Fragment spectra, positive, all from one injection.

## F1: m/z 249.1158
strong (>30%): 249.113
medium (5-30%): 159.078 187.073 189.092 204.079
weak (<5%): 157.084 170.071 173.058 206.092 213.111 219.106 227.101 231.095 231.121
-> Unknown. Retention 152 s.

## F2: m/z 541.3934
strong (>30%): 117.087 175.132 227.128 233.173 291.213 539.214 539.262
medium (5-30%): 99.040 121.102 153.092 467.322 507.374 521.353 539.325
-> Tentative composition C27H57O10+. Some main peaks are unassigned, so the spectrum may be mixed. Retention 226 s.

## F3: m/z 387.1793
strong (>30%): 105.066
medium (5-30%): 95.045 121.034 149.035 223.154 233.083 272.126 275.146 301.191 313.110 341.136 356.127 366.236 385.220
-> Mass differences fit C2H6O to 341.136. Retention 227 s.

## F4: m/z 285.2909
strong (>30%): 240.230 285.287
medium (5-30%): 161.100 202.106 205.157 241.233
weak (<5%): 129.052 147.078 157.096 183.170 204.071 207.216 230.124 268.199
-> Ion C17H37N2O+, likely [M+H]+ of C17H36N2O; structure open. This scan alone may not settle the call. Confidence 0.71. Retention 228 s.
Possible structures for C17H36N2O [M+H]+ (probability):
- N-[3-(Dimethylamino)propyl]dodecanamide, CCCCCCCCCCCC(=O)NCCCN(C)C (0.08)
- N-[2-(dimethylamino)ethyl]tridecanamide, CCCCCCCCCCCCC(=O)NCCN(C)C (0.08)
- N-[3-(ethylamino)propyl]dodecanamide, CCCCCCCCCCCC(=O)NCCCNCC (0.04)
- none of these (0.80)
Peak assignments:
- 240.230 = C15H30NO+ (loss of C2H7N)
- 285.287 = C17H37N2O+ (precursor)

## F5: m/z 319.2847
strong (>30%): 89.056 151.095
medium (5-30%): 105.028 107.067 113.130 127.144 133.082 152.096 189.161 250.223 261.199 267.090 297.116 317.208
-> Ion C18H39O4+, likely [M+H]+ of C18H38O4; structure open. Some main peaks are unassigned, so the spectrum may be mixed. Retention 273 s.

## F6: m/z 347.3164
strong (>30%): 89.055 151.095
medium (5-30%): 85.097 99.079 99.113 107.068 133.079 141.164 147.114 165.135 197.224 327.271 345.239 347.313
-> Ion C20H43O4+, likely [M+H]+ of C20H42O4; structure open. Retention 313 s.

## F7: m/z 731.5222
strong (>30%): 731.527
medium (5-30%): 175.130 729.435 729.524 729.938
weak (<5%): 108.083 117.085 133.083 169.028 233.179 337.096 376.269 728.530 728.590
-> Tentative composition C38H76NaO11+. This ion alone may not settle the call. Retention 343 s.

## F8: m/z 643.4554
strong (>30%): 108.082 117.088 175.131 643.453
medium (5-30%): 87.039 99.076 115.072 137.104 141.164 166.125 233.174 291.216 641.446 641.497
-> Low-mass fragments fit 141.164 C10H21+, 108.082 C7H10N+. Retention 359 s.

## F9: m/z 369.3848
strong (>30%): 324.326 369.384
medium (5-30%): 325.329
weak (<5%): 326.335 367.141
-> [M+H]+ of C23H48N2O; a weak lead is Stearamidopropyl dimethylamine, CCCCCCCCCCCCCCCCCC(=O)NCCCN(C)C or something close to it. Confidence 0.53. Retention 361 s.
Possible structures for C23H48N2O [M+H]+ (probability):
- Stearamidopropyl dimethylamine, CCCCCCCCCCCCCCCCCC(=O)NCCCN(C)C (0.48)
- none of these (0.52)
Peak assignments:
- 324.326 = C21H42NO+ (loss of C2H7N)
- 369.384 = C23H49N2O+ (precursor)

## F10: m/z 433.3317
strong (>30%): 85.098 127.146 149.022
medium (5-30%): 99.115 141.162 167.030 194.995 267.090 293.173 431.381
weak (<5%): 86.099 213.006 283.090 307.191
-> Ion C27H45O4+, likely [M+H]+ of C27H44O4; structure open. Confidence 0.82. Retention 375 s.
Peak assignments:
- 99.115 = C7H15+
- 127.146 = C9H19+
- 141.162 = C10H21+
- 149.022 = C8H5O3+
- 293.173 = C17H25O4+ (loss of C10H20)
- 307.191 = C18H27O4+ (loss of C9H18)

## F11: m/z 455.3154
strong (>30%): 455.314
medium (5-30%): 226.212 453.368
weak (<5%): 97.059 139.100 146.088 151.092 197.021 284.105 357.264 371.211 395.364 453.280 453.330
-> Tentative composition C27H44NaO4+. This ion alone may not settle the call. Retention 378 s.

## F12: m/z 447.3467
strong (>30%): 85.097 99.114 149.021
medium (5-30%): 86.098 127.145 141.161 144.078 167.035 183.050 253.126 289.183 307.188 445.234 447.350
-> Composition C28H47O4+; not identified further. Some main peaks are unassigned, so the spectrum may be mixed. Retention 386 s.

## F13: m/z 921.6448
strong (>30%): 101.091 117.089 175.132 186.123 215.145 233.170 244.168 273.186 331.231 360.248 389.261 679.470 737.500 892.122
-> No annotation. Retention 415 s.

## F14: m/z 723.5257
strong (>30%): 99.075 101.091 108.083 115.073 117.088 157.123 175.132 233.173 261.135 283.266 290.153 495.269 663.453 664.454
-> Mass differences fit C3H9N to 664.454. Low-mass fragments fit 157.123 C9H17O2+. Retention 434 s.

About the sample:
Source: Homo sapiens
MS platform: maXis
Clinical group: healthy
Material: skin
Study: DrugMetabolism
